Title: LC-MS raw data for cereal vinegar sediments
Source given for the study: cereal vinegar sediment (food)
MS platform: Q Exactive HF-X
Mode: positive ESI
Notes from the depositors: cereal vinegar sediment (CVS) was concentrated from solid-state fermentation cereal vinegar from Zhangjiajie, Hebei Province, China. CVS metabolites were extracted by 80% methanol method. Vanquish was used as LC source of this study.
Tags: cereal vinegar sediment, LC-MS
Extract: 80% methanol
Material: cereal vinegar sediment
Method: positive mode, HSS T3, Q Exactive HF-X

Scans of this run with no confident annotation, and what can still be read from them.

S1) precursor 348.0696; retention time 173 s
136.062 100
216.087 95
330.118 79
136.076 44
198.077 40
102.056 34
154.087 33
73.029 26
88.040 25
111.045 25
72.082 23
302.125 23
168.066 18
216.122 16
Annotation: Low-mass fragments fit 168.066 C8H10NO3+, 154.087 C8H12NO2+, 136.076 C8H10NO+, 136.062 C5H6N5+, 111.045 C6H7O2+, 102.056 C4H8NO2+, 88.040 C3H6NO2+, 73.029 C3H5O2+, 72.082 C4H10N+. Possible markers: 136.076 (tyrosine immonium), 136.062 (protonated adenine). No confident formula. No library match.

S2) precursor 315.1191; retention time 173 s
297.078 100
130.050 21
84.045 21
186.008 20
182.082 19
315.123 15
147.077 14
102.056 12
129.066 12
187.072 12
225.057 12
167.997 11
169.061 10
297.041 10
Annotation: Low-mass fragments fit 169.061 C7H9N2O3+, 147.077 C5H11N2O3+, 130.050 C5H8NO3+, 129.066 C5H9N2O2+, 102.056 C4H8NO2+, 84.045 C4H6NO+. Possible markers: 84.045 (glutamate or glutamine fragment). No confident formula. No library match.

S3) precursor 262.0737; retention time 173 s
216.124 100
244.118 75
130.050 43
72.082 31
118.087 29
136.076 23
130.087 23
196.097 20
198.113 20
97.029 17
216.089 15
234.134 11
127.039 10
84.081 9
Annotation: Low-mass fragments fit 136.076 C8H10NO+, 130.087 C6H12NO2+, 130.050 C5H8NO3+, 127.039 C6H7O3+, 118.087 C5H12NO2+, 97.029 C5H5O2+, 84.081 C5H10N+, 72.082 C4H10N+. Possible markers: 136.076 (tyrosine immonium). No confident formula. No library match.

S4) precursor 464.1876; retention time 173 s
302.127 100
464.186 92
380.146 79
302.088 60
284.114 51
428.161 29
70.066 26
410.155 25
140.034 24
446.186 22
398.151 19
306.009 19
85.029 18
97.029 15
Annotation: Low-mass fragments fit 97.029 C5H5O2+, 85.029 C4H5O2+, 70.066 C4H8N+. Possible markers: 70.066 (proline immonium). No confident formula. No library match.

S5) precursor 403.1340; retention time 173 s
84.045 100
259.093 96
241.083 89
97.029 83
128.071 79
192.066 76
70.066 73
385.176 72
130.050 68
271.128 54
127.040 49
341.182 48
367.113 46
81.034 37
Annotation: Losses from the precursor: C6H10O5 to 241.083. Low-mass fragments fit 130.050 C5H8NO3+, 128.071 C6H10NO2+, 127.040 C6H7O3+, 97.029 C5H5O2+, 81.034 C5H5O+, 70.066 C4H8N+. Possible markers: 70.066 (proline immonium). No confident formula. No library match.

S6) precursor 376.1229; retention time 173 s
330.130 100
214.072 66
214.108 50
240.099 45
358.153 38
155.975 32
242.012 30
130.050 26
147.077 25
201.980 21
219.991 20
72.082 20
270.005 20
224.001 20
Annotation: Losses from the precursor: C6H10O5 to 214.072. Low-mass fragments fit 147.077 C5H11N2O3+, 130.050 C5H8NO3+, 72.082 C4H10N+. No confident formula. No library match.

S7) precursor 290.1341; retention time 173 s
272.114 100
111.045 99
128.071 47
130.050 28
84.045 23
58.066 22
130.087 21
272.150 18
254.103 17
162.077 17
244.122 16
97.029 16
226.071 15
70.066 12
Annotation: Low-mass fragments fit 130.087 C6H12NO2+, 130.050 C5H8NO3+, 128.071 C6H10NO2+, 111.045 C6H7O2+, 97.029 C5H5O2+, 84.045 C4H6NO+. Possible markers: 84.045 (glutamate or glutamine fragment). No confident formula. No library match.

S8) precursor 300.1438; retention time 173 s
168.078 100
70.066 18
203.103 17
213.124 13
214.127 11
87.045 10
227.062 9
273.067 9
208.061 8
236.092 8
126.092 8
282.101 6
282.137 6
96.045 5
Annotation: Low-mass fragments fit 168.078 C7H10N3O2+, 126.092 C7H12NO+, 87.045 C4H7O2+, 70.066 C4H8N+. Possible markers: 70.066 (proline immonium). No confident formula. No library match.

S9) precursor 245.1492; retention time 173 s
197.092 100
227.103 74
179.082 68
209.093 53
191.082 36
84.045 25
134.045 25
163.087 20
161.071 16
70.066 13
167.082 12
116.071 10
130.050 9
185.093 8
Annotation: Likely formula C11H20N2O4 ([M+H]+, ion C11H21N2O4+). Class: Carboxylic acids and derivatives. Estimated probability 0.84.
Peaks:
- 70.066 C4H8N+
- 84.045 C4H6NO+
- 116.071 C5H10NO2+
- 130.050 C5H8NO3+
- 134.045 C4H8NO4+
- 161.071 C9H9N2O+
- 163.087 C9H11N2O+
- 167.082 C8H11N2O2+
- 179.082 C9H11N2O2+
- 185.093 C8H13N2O3+
- 197.092 C9H13N2O3+

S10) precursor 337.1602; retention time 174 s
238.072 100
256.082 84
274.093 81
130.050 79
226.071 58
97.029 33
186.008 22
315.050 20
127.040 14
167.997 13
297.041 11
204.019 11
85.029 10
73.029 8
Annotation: Tentative composition C13H25N2O8+. Estimated probability 0.72.
Peaks:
- 73.029 C3H5O2+
- 85.029 C4H5O2+
- 97.029 C5H5O2+
- 127.040 C6H7O3+
- 130.050 C5H8NO3+
- 226.071 C10H12NO5+
- 238.072 C11H12NO5+
- 256.082 C11H14NO6+
- 274.093 C11H16NO7+

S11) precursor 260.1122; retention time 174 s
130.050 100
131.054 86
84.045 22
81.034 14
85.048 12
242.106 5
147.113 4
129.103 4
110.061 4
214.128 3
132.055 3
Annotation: Likely formula C11H17NO6 ([M+H]+, ion C11H18NO6+). Estimated probability 0.72.
Peaks:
- 81.034 C5H5O+
- 84.045 C4H6NO+
- 130.050 C5H8NO3+

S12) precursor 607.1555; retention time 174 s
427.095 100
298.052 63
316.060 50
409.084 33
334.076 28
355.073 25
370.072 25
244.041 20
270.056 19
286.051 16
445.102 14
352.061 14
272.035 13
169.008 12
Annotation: Losses from the precursor: C6H12O6 to 427.095. No confident formula. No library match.

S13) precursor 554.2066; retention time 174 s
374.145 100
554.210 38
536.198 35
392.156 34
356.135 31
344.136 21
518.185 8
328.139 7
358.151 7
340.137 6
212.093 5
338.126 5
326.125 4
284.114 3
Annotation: Losses from the precursor: H2O to 536.198, C6H10O5 to 392.156, C6H12O6 to 374.145. No confident formula. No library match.

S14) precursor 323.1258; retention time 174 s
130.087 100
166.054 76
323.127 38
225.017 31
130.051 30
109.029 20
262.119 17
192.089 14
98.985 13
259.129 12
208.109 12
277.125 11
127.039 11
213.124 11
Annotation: Low-mass fragments fit 130.087 C6H12NO2+, 130.051 C5H8NO3+, 127.039 C6H7O3+, 109.029 C6H5O2+. No confident formula. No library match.

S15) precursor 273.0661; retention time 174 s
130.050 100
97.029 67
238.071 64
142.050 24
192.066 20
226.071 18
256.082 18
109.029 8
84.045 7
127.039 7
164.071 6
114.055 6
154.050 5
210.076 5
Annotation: Low-mass fragments fit 142.050 C6H8NO3+, 130.050 C5H8NO3+, 114.055 C5H8NO2+, 109.029 C6H5O2+, 97.029 C5H5O2+, 84.045 C4H6NO+. No confident formula. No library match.

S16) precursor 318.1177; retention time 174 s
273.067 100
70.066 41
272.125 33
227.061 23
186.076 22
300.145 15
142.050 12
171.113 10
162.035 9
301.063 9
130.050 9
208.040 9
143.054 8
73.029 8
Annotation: Tentative composition C13H20NO8+. This ion alone may not settle the call.

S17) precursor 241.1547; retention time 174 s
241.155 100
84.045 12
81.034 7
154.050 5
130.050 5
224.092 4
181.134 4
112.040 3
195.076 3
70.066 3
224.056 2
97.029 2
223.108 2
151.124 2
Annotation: Tentative composition C12H21N2O3+. This ion alone may not settle the call. Estimated probability 0.53.
Peaks:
- 70.066 C4H8N+
- 81.034 C5H5O+
- 84.045 C4H6NO+
- 97.029 C5H5O2+
- 112.040 C5H6NO2+
- 130.050 C5H8NO3+
- 151.124 C9H15N2+
- 154.050 C7H8NO3+
- 181.134 C10H17N2O+
- 241.155 C12H21N2O3+ precursor

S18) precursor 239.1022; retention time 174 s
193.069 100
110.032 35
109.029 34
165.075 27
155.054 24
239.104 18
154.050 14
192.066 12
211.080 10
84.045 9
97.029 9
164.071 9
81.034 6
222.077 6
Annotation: Tentative composition C11H15N2O4+.

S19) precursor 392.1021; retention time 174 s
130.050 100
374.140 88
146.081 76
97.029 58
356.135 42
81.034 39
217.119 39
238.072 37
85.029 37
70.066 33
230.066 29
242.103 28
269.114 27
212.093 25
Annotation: Low-mass fragments fit 146.081 C6H12NO3+, 130.050 C5H8NO3+, 97.029 C5H5O2+, 81.034 C5H5O+, 70.066 C4H8N+. Possible markers: 70.066 (proline immonium). No confident formula. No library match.

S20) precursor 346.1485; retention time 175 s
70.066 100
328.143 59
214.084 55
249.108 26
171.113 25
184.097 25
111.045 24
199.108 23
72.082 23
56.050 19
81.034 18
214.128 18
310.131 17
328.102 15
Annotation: Losses from the precursor: C6H10O5 to 184.097. Low-mass fragments fit 171.113 C8H15N2O2+, 111.045 C6H7O2+, 81.034 C5H5O+, 70.066 C4H8N+. Possible markers: 70.066 (proline immonium). No confident formula. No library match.

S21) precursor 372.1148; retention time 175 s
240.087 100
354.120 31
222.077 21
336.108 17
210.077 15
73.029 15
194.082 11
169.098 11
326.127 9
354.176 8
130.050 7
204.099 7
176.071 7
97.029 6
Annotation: Low-mass fragments fit 169.098 C8H13N2O2+, 130.050 C5H8NO3+, 97.029 C5H5O2+, 73.029 C3H5O2+. No confident formula. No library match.

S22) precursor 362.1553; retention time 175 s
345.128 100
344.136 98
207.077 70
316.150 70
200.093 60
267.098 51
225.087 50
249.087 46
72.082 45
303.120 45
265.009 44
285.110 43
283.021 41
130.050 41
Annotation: Low-mass fragments fit 130.050 C5H8NO3+, 72.082 C4H10N+. No confident formula. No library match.

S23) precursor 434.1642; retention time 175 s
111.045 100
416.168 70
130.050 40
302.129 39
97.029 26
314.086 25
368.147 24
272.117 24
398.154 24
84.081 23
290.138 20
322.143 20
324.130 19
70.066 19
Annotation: Low-mass fragments fit 130.050 C5H8NO3+, 111.045 C6H7O2+, 97.029 C5H5O2+, 84.081 C5H10N+, 70.066 C4H8N+. Possible markers: 84.081 (lysine or pipecolate immonium), 70.066 (proline immonium). No confident formula. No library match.

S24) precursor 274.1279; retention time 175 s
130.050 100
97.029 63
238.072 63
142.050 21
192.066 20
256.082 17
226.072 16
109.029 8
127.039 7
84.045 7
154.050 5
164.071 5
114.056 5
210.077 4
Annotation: Tentative composition C12H20NO6+. Estimated probability 0.90.
Peaks:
- 84.045 C4H6NO+
- 97.029 C5H5O2+
- 109.029 C6H5O2+
- 114.056 C5H8NO2+
- 127.039 C6H7O3+
- 130.050 C5H8NO3+
- 142.050 C6H8NO3+
- 154.050 C7H8NO3+
- 164.071 C9H10NO2+
- 192.066 C10H10NO3+
- 210.077 C10H12NO4+
- 226.072 C10H12NO5+

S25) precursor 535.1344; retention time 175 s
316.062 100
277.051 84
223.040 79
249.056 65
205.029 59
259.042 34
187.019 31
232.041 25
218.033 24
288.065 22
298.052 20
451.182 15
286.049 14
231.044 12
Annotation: Ranked ion formulas (unconfirmed): C27H23N2O10+ 0.35. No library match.

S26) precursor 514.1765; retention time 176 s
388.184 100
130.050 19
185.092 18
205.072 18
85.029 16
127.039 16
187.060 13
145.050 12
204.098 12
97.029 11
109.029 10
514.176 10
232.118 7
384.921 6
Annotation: Tentative composition C19H32NO15+.

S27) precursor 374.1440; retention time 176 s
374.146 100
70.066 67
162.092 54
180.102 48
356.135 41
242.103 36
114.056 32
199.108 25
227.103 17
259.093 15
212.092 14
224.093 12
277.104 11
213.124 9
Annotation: Losses from the precursor: H2O to 356.135, C5H8O4 to 242.103, C6H10O5 to 212.092. Low-mass fragments fit 114.056 C5H8NO2+, 70.066 C4H8N+. Possible markers: 70.066 (proline immonium). No confident formula. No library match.

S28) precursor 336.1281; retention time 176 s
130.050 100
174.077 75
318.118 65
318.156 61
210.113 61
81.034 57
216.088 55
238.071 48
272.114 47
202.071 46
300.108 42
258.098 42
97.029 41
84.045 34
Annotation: Tentative composition C13H22NO9+. Estimated probability 0.72.
Peaks:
- 81.034 C5H5O+
- 84.045 C4H6NO+
- 97.029 C5H5O2+
- 130.050 C5H8NO3+
- 174.077 C7H12NO4+
- 202.071 C8H12NO5+
- 210.113 C11H16NO3+
- 216.088 C9H14NO5+
- 238.071 C11H12NO5+
- 258.098 C11H16NO6+
- 272.114 C12H18NO6+

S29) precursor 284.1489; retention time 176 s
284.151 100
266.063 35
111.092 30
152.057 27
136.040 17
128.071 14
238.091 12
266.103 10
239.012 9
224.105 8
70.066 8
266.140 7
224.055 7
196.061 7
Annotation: Losses from the precursor: H2O to 266.140. Low-mass fragments fit 128.071 C6H10NO2+, 111.092 C6H11N2+, 70.066 C4H8N+. Possible markers: 70.066 (proline immonium). No confident formula. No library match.
